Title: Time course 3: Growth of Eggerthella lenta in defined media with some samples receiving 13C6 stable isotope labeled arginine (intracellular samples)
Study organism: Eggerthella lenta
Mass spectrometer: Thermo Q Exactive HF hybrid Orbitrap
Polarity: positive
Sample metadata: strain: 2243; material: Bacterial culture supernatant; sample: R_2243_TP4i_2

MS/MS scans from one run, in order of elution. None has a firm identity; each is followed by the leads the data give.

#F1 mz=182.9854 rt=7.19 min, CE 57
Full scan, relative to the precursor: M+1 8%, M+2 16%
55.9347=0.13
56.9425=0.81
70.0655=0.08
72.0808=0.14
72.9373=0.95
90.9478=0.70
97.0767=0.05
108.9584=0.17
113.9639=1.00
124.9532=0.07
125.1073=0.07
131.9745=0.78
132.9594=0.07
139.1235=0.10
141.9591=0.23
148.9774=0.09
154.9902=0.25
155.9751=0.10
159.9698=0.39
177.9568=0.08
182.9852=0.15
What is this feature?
Likely inorganic or metal-containing ion. (p = 0.80)

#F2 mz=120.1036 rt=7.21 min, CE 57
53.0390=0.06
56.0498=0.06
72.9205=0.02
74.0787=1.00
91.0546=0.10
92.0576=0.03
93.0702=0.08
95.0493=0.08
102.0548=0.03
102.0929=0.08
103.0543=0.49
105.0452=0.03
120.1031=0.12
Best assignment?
No confident formula. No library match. The spectrum may be mixed.

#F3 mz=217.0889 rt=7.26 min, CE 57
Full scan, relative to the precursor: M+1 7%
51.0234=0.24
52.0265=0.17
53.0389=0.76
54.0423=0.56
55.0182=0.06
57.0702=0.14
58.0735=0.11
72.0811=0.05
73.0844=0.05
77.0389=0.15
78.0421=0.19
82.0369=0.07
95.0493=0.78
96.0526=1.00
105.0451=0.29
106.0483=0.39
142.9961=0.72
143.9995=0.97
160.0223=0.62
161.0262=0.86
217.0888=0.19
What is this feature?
Reads as magnesium adduct ion (MgC4H16N3O4Na+). (p = 0.55)

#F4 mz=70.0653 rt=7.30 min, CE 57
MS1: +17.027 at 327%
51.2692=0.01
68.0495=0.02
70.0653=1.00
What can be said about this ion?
The ion is C4H8N+. This scan alone may not settle the call.

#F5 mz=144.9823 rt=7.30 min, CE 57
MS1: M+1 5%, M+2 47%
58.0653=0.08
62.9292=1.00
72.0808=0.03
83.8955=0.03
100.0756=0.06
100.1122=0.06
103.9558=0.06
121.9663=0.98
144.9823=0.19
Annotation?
Likely inorganic or metal-containing ion. (p = 0.80)

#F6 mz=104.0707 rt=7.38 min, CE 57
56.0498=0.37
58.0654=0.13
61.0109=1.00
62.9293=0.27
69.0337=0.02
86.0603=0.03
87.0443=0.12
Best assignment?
Likely formula C4H9NO2 ([M+H]+, ion C4H10NO2+). Much of the strong signal is not assigned to this ion. The spectrum may be mixed.

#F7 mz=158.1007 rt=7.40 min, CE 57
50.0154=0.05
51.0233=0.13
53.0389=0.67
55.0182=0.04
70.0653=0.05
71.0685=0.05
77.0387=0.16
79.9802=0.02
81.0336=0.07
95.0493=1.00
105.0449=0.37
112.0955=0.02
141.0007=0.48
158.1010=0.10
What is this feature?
Likely formula C7H12N2O2 ([M+H]+, ion C7H13N2O2+). The selected precursor is its M+1 isotope peak. (p = 0.81) The spectrum may be mixed.

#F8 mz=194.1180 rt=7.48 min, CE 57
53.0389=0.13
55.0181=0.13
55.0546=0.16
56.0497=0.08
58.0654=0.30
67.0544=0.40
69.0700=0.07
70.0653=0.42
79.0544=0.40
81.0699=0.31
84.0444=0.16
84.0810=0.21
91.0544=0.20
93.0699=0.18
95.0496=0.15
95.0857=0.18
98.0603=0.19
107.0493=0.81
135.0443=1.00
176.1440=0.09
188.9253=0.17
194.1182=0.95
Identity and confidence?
Likely formula C11H15NO2 ([M+H]+, ion C11H16NO2+). (p = 0.82) The spectrum may be mixed.
Peaks:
- 53.0389 = C4H5+
- 55.0181 = C3H3O+
- 55.0546 = C4H7+
- 56.0497 = C3H6N+
- 58.0654 = C3H8N+
- 67.0544 = C5H7+
- 69.0700 = C5H9+
- 70.0653 = C4H8N+
- 79.0544 = C6H7+
- 81.0699 = C6H9+
- 84.0444 = C4H6NO+
- 84.0810 = C5H10N+
- 91.0544 = C7H7+
- 93.0699 = C7H9+
- 95.0496 = C6H7O+ loss of C5H9NO
- 95.0857 = C7H11+ loss of C4H5NO2
- 98.0603 = C5H8NO+ loss of C6H8O
- 107.0493 = C7H7O+ loss of C4H9NO
- 135.0443 = C8H7O2+ loss of C3H9N
- 194.1182 = C11H16NO2+ precursor

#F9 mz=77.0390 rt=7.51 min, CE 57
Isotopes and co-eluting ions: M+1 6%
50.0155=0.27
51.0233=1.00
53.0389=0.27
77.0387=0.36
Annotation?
The ion is C6H5+. Possibly formed in the source. (p = 0.91).
Peaks:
- 50.0155 = C4H2+•
- 51.0233 = C4H3+ loss of C2H2
- 77.0387 = C6H5+ precursor

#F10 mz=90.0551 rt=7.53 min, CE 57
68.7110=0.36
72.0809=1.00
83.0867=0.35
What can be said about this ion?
The ion is C3H8NO2+. This scan alone may not settle the call. Much of the strong signal is not assigned to this ion.

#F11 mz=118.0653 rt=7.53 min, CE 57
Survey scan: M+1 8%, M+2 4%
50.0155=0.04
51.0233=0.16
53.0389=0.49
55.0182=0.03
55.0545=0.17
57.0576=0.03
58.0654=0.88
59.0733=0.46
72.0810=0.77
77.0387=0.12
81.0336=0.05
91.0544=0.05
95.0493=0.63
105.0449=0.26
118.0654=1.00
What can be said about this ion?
The ion is C8H8N+.

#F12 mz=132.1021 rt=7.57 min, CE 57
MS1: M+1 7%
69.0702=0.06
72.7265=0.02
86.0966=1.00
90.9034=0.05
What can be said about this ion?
Likely formula C6H13NO2 ([M+H]+, ion C6H14NO2+). (p = 0.77).
Peaks:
- 69.0702 = C5H9+ loss of CH5NO2
- 86.0966 = C5H12N+ loss of CH2O2
Possible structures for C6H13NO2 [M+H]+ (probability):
- Leucine, CC(C)CC(N)C(=O)O (0.30)
- Isoleucine, CCC(C)C(N)C(=O)O (0.07)
- something else (0.63)

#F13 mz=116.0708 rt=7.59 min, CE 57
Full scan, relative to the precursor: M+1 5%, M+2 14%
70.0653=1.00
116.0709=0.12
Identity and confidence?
Likely formula C5H9NO2 ([M+H]+, ion C5H10NO2+). This scan alone may not settle the call. (p = 0.71).
Peaks:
- 70.0653 = C4H8N+ loss of CH2O2
- 116.0709 = C5H10NO2+ precursor
Possible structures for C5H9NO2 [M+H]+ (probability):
- Proline, O=C(O)C1CCCN1 (0.31)
- something else (0.69)

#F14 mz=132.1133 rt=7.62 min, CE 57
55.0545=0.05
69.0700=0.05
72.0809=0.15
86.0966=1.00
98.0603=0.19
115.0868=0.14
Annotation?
Likely formula C5H13N3O ([M+H]+, ion C5H14N3O+). The spectrum may be mixed.

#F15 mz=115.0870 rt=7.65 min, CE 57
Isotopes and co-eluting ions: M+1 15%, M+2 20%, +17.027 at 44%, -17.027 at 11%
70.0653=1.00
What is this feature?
The ion is C5H11N2O+. This scan alone may not settle the call. (p = 0.98).
Peaks:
- 70.0653 = C4H8N+ loss of CH3NO
Possible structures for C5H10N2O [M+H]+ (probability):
- prolinamide, NC(=O)C1CCCN1 (0.24)
- 3-aminopiperidin-2-one, NC1CCCNC1=O (0.03)
- something else (0.73)

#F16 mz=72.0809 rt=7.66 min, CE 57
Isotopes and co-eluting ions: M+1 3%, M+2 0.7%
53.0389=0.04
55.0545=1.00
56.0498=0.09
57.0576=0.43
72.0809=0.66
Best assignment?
Likely formula C4H9N ([M+H]+, ion C4H10N+). (p = 0.92).
Peaks:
- 55.0545 = C4H7+ loss of NH3
- 56.0498 = C3H6N+ loss of CH4
- 72.0809 = C4H10N+ precursor
Possible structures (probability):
- Pyrrolidine, C1CCNC1 as [M+H]+ (0.25)
- 1-amino-2-methylpropan-2-ol, CC(C)(O)CN as [M+H-H2O]+ (0.05)
- something else (0.70)

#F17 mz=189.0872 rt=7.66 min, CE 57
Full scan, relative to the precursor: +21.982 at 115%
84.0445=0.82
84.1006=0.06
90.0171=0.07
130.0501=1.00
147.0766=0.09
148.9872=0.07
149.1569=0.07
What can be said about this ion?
[M+H]+ of C7H12N2O4; best candidate, uncertain: Aceglutamide, CC(=O)NC(CCC(N)=O)C(=O)O. (p = 0.67).
Peaks:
- 84.0445 = C4H6NO+
- 130.0501 = C5H8NO3+ loss of C2H5NO
- 147.0766 = C5H11N2O3+ loss of C2H2O
Possible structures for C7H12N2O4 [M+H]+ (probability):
- Aceglutamide, CC(=O)NC(CCC(N)=O)C(=O)O (0.67)
- something else (0.33)

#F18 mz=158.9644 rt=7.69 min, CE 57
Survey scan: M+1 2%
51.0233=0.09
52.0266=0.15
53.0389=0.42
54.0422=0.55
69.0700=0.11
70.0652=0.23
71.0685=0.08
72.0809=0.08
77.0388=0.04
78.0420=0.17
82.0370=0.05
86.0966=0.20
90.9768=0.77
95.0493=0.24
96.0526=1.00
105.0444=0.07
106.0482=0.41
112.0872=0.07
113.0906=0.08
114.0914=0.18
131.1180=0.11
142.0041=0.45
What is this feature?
No confident formula. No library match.

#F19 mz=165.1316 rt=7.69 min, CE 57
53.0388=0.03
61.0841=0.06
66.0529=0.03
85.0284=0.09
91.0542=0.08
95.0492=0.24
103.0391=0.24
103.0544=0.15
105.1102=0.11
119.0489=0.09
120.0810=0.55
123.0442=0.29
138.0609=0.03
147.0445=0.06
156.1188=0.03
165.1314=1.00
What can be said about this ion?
Losses from the precursor: C2H4O2 to 105.1102. No confident formula. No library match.

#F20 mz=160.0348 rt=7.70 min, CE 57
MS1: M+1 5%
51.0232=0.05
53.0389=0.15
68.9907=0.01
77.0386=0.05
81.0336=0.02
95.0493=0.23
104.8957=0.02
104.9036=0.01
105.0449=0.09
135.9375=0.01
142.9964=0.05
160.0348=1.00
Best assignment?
Fragments with one fitting formula: 81.0336 C5H5O+. No confident formula. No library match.

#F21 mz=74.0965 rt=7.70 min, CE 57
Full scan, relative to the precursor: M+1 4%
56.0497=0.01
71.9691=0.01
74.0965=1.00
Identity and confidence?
The ion is C4H12N+. This scan alone may not settle the call.

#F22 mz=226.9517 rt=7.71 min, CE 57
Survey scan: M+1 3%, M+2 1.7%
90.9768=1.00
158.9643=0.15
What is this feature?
Reads as salt cluster ion (C3HO4F3Na3+). (p = 0.97)
